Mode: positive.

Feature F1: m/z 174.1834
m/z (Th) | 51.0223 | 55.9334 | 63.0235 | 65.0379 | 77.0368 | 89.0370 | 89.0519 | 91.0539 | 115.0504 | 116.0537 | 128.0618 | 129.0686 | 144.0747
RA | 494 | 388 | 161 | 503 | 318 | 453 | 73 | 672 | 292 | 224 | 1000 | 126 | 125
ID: Ion formula probably C10H24NO+. This scan alone may not settle the call. Some main peaks are unassigned, so the spectrum may be mixed. RT = 1.4 min

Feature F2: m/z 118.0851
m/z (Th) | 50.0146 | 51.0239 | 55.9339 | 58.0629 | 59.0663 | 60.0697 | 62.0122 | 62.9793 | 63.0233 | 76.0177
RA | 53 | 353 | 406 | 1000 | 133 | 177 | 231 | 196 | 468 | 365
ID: Ion formula C5H12NO2+; adduct and structure open. This scan alone may not settle the call. Some main peaks are unassigned, so the spectrum may be mixed. RT = 1.1 min

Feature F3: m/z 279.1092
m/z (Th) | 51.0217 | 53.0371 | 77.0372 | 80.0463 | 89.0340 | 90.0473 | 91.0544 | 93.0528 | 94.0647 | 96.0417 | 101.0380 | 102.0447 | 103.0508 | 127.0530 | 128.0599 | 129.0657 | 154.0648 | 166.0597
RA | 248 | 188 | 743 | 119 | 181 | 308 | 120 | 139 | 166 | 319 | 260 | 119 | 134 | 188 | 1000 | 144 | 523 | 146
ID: Ion formula probably C15H16N2NaO2+. This ion alone may not settle the call. RT = 1.4 min.
Fragment ions: 80.0463 C3H7NNa+; 89.0340 C2H5N2O2+; 91.0544 C7H7+; 94.0647 C6H8N+; 96.0417 C3H7NNaO+; 101.0380 C8H5+; 154.0648 C11H8N+

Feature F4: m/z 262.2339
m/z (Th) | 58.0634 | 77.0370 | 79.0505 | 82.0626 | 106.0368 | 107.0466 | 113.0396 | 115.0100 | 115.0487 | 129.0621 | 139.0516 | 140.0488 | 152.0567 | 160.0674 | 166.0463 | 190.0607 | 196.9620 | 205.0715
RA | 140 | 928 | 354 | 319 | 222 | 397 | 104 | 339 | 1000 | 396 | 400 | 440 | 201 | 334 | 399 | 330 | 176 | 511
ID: Ion formula probably C14H32NO3+. This scan alone may not settle the call. Some main peaks are unassigned, so the spectrum may be mixed. RT = 1.5 min

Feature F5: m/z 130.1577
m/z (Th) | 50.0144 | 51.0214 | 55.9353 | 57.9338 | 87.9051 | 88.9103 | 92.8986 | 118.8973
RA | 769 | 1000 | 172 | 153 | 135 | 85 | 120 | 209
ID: Ion formula C8H20N+; adduct and structure open. This scan alone may not settle the call. Some main peaks are unassigned, so the spectrum may be mixed. RT = 1.0 min

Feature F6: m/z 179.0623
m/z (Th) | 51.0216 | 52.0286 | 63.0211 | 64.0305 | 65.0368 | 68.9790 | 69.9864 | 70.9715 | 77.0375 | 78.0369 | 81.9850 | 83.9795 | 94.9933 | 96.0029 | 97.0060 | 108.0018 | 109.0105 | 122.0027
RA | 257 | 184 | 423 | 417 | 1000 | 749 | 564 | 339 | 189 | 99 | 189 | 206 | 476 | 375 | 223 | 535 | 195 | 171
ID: [M+H]+ of C9H10N2S; best candidate, uncertain: N,N-dimethyl-1,3-benzothiazol-2-amine, CN(C)c1nc2ccccc2s1. RT = 1.3 min.
Structure candidates for C9H10N2S [M+H]+, most likely first: N,N-dimethyl-1,3-benzothiazol-2-amine, CN(C)c1nc2ccccc2s1 (61%); none of these (39%)
Fragment ions: 51.0216 C4H3+; 63.0211 C5H3+; 65.0368 C5H5+; 68.9790 C3HS+; 77.0375 C6H5+; 94.9933 C5H3S+; 109.0105 C6H5S+

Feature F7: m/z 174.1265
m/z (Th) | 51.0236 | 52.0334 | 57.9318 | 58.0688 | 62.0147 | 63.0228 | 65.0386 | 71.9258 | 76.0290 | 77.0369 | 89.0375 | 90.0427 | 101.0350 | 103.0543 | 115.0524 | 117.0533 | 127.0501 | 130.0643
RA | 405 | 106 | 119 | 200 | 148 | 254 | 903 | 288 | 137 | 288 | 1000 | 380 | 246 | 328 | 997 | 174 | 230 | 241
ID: [M+H]+ of C12H15N; best candidate, uncertain: 2,2,4-Trimethyl-1,2-dihydroquinoline, CC1=CC(C)(C)Nc2ccccc21. RT = 1.4 min.
Structure candidates for C12H15N [M+H]+, most likely first: 2,2,4-Trimethyl-1,2-dihydroquinoline, CC1=CC(C)(C)Nc2ccccc21 (54%); none of these (46%)
Fragment ions: 51.0236 C4H3+; 63.0228 C5H3+; 65.0386 C5H5+; 77.0369 C6H5+; 89.0375 C7H5+; 103.0543 C8H7+; 115.0524 C9H7+; 130.0643 C9H8N+

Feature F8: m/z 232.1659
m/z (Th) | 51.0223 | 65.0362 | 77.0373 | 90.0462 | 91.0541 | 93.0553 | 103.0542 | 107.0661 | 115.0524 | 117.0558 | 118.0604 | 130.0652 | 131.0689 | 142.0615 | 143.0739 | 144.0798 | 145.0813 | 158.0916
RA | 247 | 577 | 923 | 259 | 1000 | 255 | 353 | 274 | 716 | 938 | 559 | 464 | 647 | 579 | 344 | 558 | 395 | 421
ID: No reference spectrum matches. No formula scored well. RT = 1.4 min

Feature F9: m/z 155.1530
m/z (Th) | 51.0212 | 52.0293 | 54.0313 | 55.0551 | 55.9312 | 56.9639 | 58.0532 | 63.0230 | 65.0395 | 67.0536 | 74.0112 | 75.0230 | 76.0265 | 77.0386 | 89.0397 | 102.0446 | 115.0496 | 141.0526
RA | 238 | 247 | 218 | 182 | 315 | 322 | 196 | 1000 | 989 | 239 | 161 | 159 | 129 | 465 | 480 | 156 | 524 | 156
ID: Ion formula probably C9H19N2+. RT = 1.0 min.
Fragment ions: 51.0212 C4H3+; 55.0551 C4H7+; 63.0230 C5H3+; 65.0395 C5H5+; 67.0536 C5H7+; 77.0386 C6H5+

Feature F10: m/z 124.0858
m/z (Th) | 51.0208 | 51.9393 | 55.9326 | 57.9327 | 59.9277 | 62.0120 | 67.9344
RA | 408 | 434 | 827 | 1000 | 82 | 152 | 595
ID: Reads as inorganic or metal-containing ion. RT = 1.3 min

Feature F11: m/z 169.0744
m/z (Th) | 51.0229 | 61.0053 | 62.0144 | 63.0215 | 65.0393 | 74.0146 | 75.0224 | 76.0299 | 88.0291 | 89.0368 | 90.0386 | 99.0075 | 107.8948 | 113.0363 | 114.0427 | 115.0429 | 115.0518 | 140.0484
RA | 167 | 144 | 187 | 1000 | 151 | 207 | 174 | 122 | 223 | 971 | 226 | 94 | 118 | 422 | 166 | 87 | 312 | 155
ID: [M+H]+ of C11H8N2; best candidate, uncertain: Norharman, c1ccc2c(c1)[nH]c1cnccc12. RT = 1.1 min.
Structure candidates for C11H8N2 [M+H]+, most likely first: Norharman, c1ccc2c(c1)[nH]c1cnccc12 (52%); C1=Cc2c[nH]c3cccc(c23)C=N1 (4%); none of these (44%)
Fragment ions: 51.0229 C4H3+; 63.0215 C5H3+; 65.0393 C5H5+; 89.0368 C7H5+; 140.0484 C10H6N+

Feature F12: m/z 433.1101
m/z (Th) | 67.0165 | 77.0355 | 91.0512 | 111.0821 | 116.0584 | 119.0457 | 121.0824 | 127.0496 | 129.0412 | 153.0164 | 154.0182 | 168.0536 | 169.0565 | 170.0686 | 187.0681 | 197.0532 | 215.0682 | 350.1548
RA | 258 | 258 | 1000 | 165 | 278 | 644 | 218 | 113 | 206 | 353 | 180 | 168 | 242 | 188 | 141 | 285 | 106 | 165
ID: Ion formula C21H21O10+; adduct and structure open. This scan alone may not settle the call. Some main peaks are unassigned, so the spectrum may be mixed. RT = 1.3 min

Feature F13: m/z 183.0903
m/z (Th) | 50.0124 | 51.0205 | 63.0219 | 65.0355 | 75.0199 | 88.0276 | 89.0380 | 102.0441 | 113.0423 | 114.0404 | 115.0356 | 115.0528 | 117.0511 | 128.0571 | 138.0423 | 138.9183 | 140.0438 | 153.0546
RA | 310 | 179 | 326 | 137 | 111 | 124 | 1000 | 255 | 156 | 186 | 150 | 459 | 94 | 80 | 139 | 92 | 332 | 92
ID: Ion formula C12H11N2+; adduct and structure open. This scan alone may not settle the call. Some main peaks are unassigned, so the spectrum may be mixed. RT = 1.2 min

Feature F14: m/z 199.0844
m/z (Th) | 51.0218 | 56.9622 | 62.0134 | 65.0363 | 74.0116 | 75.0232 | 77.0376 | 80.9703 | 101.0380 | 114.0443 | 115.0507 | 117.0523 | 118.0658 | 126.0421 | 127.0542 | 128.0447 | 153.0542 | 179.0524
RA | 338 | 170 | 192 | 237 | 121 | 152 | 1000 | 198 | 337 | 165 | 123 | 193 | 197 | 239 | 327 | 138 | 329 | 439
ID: C12H11N2O+; most likely C12H10N2O as [M+H]+. No structure assigned. This scan alone may not settle the call. RT = 1.1 min.
Fragment ions: 51.0218 C4H3+; 77.0376 C6H5+; 101.0380 C8H5+; 118.0658 C8H8N+; 127.0542 C10H7+

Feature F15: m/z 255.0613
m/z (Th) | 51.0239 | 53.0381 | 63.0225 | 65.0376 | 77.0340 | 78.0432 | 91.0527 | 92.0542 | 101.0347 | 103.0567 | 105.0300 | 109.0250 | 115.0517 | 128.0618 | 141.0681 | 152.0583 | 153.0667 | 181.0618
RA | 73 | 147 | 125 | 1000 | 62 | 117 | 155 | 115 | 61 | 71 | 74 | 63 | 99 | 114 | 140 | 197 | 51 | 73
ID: [M+H]+ of C15H10O4; best candidate, uncertain: Daidzein, O=c1c(-c2ccc(O)cc2)coc2cc(O)ccc12. This scan alone may not settle the call. RT = 1.5 min.
Structure candidates for C15H10O4 [M+H]+, most likely first: Daidzein, O=c1c(-c2ccc(O)cc2)coc2cc(O)ccc12 (56%); none of these (44%)
Fragment ions: 51.0239 C4H3+; 53.0381 C4H5+; 63.0225 C5H3+; 65.0376 C5H5+; 91.0527 C7H7+; 141.0681 C11H9+

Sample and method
Organism or sample type: Antarctic bacteria
Instrument: Agilent QTOF
Study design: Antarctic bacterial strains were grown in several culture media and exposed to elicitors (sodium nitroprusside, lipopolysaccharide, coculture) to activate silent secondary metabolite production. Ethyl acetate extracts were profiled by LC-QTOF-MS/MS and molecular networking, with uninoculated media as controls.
Medium: ISP4
Project: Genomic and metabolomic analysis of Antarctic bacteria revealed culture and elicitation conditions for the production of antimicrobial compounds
